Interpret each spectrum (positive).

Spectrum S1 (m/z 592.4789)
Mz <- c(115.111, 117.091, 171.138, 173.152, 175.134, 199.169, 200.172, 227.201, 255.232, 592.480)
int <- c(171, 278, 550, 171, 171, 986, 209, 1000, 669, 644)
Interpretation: Best ion formula, uncertain: C32H66NO8+. This ion alone may not settle the call. Eluted at 8.8 min.
Annotated peaks: 115.111 = C7H15O+ | 117.091 = C6H13O2+ | 171.138 = C10H19O2+ | 175.134 = C12H17N+• | 199.169 = C12H23O2+ | 227.201 = C14H27O2+ | 255.232 = C16H31O2+ | 592.480 = precursor

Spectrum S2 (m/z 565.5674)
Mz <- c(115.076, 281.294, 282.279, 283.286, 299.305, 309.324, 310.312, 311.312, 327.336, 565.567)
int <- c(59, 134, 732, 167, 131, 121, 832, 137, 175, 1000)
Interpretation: Likely N-[2-(hexadecanoylamino)ethyl]octadecanamide, CCCCCCCCCCCCCCCCCC(=O)NCCNC(=O)CCCCCCCCCCCCCCC or a close isomer (C36H72N2O2, [M+H]+). Eluted at 9.0 min.
Ranked candidates for C36H72N2O2 [M+H]+: N-[2-(hexadecanoylamino)ethyl]octadecanamide, CCCCCCCCCCCCCCCCCC(=O)NCCNC(=O)CCCCCCCCCCCCCCC 72% | something else 28%
Annotated peaks: 281.294 = C18H37N2+ | 282.279 = C18H36NO+ | 299.305 = C18H39N2O+ | 310.312 = C20H40NO+ | 327.336 = C20H43N2O+ | 565.567 = precursor

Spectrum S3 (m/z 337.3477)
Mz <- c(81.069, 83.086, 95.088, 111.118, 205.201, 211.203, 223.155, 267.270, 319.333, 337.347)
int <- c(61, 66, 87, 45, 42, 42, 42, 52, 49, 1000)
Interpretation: Best ion formula, uncertain: C23H45O+. A better scan would help confirm this. Eluted at 8.7 min.

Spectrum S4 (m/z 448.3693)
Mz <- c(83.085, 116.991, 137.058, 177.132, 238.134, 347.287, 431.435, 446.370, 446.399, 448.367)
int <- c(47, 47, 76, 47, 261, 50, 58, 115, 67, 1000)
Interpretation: Low-mass fragments fit 83.085 C6H11+. Eluted at 9.1 min.

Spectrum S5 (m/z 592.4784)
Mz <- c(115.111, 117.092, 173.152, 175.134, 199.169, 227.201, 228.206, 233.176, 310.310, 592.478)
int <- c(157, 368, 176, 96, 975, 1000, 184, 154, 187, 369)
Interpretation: Best ion formula, uncertain: C32H66NO8+. This ion alone may not settle the call. Eluted at 8.7 min.
Annotated peaks: 115.111 = C7H15O+ | 117.092 = C6H13O2+ | 173.152 = C10H21O2+ | 175.134 = C9H19O3+ | 199.169 = C12H23O2+ | 227.201 = C14H27O2+ | 233.176 = C15H23NO+• | 310.310 = C20H40NO+ | 592.478 = precursor

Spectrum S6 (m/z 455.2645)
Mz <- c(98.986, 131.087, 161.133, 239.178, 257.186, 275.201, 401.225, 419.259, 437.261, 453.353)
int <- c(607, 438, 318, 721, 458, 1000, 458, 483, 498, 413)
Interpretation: Best ion formula, uncertain: C24H39O8+. Much of the strong signal is not assigned to this ion. Eluted at 8.9 min.

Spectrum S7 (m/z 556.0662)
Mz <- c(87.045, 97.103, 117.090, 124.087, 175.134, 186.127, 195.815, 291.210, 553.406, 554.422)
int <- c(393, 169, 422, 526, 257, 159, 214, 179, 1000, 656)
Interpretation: No confident match or formula. Eluted at 8.9 min.

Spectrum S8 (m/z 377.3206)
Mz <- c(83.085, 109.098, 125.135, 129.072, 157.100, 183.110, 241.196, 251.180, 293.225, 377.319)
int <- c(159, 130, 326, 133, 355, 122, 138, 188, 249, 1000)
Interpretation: The ion is C28H41+. A better scan would help confirm this. Eluted at 9.0 min.

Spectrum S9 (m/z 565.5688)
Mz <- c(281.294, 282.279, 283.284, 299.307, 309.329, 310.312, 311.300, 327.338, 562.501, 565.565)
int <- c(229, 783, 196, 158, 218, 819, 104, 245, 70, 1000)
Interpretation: The ion is C36H73N2O2+. A better scan would help confirm this. Eluted at 9.0 min.

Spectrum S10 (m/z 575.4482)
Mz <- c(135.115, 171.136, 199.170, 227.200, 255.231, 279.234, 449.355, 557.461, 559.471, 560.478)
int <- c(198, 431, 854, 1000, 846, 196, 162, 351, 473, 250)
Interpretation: Best ion formula, uncertain: C32H63O8+. A better scan would help confirm this. Eluted at 8.8 min.

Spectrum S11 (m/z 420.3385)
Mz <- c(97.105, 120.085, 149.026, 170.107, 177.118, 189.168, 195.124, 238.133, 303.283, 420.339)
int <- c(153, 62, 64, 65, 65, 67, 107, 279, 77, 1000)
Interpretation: Unknown. Eluted at 8.7 min.

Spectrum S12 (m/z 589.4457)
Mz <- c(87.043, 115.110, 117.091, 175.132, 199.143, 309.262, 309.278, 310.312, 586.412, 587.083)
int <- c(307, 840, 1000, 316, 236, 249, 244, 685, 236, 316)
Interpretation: Best ion formula, uncertain: C36H61O6+. A better scan would help confirm this. Much of the strong signal is not assigned to this ion. Eluted at 8.7 min.

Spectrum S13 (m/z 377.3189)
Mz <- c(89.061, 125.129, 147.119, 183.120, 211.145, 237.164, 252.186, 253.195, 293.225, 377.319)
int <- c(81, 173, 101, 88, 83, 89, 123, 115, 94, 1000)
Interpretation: Best ion formula, uncertain: C28H41+. Eluted at 9.0 min.

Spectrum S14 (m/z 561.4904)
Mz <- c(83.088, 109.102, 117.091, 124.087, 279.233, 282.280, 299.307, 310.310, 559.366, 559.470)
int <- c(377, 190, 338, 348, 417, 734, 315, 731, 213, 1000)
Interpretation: Best ion formula, uncertain: C36H65O4+. A better scan would help confirm this. Eluted at 9.0 min.

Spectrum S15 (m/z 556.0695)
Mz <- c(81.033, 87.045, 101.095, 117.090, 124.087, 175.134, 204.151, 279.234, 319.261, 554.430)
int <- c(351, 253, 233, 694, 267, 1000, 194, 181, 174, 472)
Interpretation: No confident match or formula. Eluted at 9.0 min.

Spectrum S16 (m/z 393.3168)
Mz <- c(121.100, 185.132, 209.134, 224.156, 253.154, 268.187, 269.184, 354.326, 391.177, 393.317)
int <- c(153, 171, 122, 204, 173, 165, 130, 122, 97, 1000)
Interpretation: Best ion formula, uncertain: C28H41O+. A better scan would help confirm this. Eluted at 9.0 min.

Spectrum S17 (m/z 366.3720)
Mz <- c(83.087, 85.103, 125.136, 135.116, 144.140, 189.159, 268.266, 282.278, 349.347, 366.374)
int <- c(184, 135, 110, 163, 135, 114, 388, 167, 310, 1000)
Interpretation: Best ion formula, uncertain: C24H48NO+. A better scan would help confirm this. Eluted at 9.0 min.

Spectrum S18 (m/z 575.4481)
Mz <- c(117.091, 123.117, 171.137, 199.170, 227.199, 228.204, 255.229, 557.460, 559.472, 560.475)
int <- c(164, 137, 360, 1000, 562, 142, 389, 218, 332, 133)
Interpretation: Best ion formula, uncertain: C32H63O8+. A better scan would help confirm this. Eluted at 8.8 min.

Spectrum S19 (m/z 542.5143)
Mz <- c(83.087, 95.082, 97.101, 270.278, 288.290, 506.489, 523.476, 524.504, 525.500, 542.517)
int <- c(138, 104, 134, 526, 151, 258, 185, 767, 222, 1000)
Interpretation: A weak lead: Cer 33:0;O3, C33H67NO4, [M+H]+. Eluted at 9.1 min.
Annotated peaks: 97.101 = C7H13+ | 270.278 = C17H36NO+ | 288.290 = C17H38NO2+ | 506.489 = C33H64NO2+ (2 H2O lost) | 524.504 = C33H66NO3+ (H2O lost) | 542.517 = precursor

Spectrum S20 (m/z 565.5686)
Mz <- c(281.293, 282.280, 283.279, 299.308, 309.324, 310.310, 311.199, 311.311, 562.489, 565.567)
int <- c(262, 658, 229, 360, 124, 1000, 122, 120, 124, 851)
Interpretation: [M+H]+ of C36H72N2O2; a weak lead is N-[2-(hexadecanoylamino)ethyl]octadecanamide, CCCCCCCCCCCCCCCCCC(=O)NCCNC(=O)CCCCCCCCCCCCCCC or something close to it. A better scan would help confirm this. Eluted at 9.0 min.
Ranked candidates for C36H72N2O2 [M+H]+: N-[2-(hexadecanoylamino)ethyl]octadecanamide, CCCCCCCCCCCCCCCCCC(=O)NCCNC(=O)CCCCCCCCCCCCCCC 69% | something else 31%
Annotated peaks: 281.293 = C18H37N2+ | 282.280 = C18H36NO+ | 310.310 = C20H40NO+ | 565.567 = precursor

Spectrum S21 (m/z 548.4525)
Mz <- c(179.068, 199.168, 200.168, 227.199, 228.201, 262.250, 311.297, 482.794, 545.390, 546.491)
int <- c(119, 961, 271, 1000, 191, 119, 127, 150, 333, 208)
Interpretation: Best ion formula, uncertain: C30H62NO7+. Eluted at 8.8 min.
Annotated peaks: 199.168 = C12H23O2+ | 227.199 = C14H27O2+

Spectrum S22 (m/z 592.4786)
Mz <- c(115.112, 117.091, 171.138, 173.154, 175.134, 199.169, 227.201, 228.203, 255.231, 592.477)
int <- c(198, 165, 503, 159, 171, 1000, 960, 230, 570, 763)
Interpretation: Candidate ion formulas, none certain: C32H66NO8+, score 0.62. Under C32H66NO8+: assigned ions: 255.231 C16H31O2+, 227.201 C14H27O2+, 199.169 C12H23O2+, 175.134 C9H19O3+, 173.154 C10H21O2+, 171.138 C10H19O2+, 117.091 C6H13O2+, 115.112 C7H15O+. Eluted at 8.8 min.

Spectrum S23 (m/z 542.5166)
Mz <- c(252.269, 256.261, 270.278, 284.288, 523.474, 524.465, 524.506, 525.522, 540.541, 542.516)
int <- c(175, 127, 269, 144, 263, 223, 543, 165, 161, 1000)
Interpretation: The ion is C33H68NO4+. A better scan would help confirm this. Eluted at 9.1 min.

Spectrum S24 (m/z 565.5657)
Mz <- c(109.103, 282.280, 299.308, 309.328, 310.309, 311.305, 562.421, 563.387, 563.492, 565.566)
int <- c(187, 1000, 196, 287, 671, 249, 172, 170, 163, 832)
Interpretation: Best ion formula, uncertain: C36H73N2O2+. Eluted at 9.0 min.
Ranked candidates for C36H72N2O2 [M+H]+: N-[2-(hexadecanoylamino)ethyl]octadecanamide, CCCCCCCCCCCCCCCCCC(=O)NCCNC(=O)CCCCCCCCCCCCCCC 29% | N-[4-(hexadecanoylamino)butyl]hexadecanamide, CCCCCCCCCCCCCCCC(=O)NCCCCNC(=O)CCCCCCCCCCCCCCC 8% | 2-[2-(octadecanoylamino)ethyl]hexadecanamide, CCCCCCCCCCCCCCCCCC(=O)NCCC(CCCCCCCCCCCCCC)C(N)=O 3% | something else 60%
Annotated peaks: 282.280 = C18H36NO+ | 310.309 = C20H40NO+ | 311.305 = C19H39N2O+ | 565.566 = precursor

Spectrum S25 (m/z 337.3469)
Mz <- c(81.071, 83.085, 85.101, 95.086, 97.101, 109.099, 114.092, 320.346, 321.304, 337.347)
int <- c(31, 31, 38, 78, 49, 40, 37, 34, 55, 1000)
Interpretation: Best ion formula, uncertain: C23H45O+. Eluted at 8.7 min.

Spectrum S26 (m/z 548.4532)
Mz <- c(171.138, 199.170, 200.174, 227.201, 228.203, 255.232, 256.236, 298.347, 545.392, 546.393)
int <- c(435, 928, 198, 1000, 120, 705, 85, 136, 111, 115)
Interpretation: [M+NH4]+ of C30H58O7; a weak lead is CCCCCCCCCCCC(=O)OCCOCCOCCOCCOC(=O)CCCCCCCCC or something close to it. Eluted at 8.8 min.
Ranked candidates for C30H58O7 [M+NH4]+: CCCCCCCCCCCC(=O)OCCOCCOCCOCCOC(=O)CCCCCCCCC 53% | something else 47%
Annotated peaks: 171.138 = C10H19O2+ | 199.170 = C12H23O2+ | 227.201 = C14H27O2+ | 255.232 = C16H31O2+ | 298.347 = C20H44N+

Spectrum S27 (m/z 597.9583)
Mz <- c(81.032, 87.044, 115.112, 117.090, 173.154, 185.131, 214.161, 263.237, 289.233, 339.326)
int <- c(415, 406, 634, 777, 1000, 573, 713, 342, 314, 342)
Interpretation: Low-mass fragments fit 115.112 C7H15O+, 87.044 C4H7O2+. Eluted at 8.7 min.

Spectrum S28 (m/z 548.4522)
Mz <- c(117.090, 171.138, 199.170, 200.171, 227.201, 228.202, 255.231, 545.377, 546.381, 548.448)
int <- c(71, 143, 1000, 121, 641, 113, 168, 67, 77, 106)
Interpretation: [M+NH4]+ of C30H58O7; a weak lead is CCCCCCCCCCCC(=O)OCCOCCOCCOCCOC(=O)CCCCCCCCC or something close to it. Eluted at 8.8 min.
Ranked candidates for C30H58O7 [M+NH4]+: CCCCCCCCCCCC(=O)OCCOCCOCCOCCOC(=O)CCCCCCCCC 52% | something else 48%
Annotated peaks: 117.090 = C6H13O2+ | 171.138 = C10H19O2+ | 199.170 = C12H23O2+ | 227.201 = C14H27O2+ | 255.231 = C16H31O2+ | 548.448 = precursor

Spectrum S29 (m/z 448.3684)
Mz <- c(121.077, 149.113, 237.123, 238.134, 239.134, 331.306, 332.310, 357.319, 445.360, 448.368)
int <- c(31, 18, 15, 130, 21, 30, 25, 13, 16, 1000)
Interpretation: Unknown. Eluted at 9.1 min.

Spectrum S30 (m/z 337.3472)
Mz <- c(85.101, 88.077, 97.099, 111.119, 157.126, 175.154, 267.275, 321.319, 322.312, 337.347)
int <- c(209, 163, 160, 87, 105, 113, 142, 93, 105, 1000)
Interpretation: Best ion formula, uncertain: C23H45O+. A better scan would help confirm this. Eluted at 8.7 min.

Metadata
Organism: Homo sapiens
Acquired on: maXis impact HD
Extract: 90% ethanol-water
Material: stool (fecal swab)
Method: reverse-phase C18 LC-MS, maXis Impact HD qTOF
Dataset: American Gut Phase 1 - Metabolomics
Tags: human, stool, fecal, metabolome
Repository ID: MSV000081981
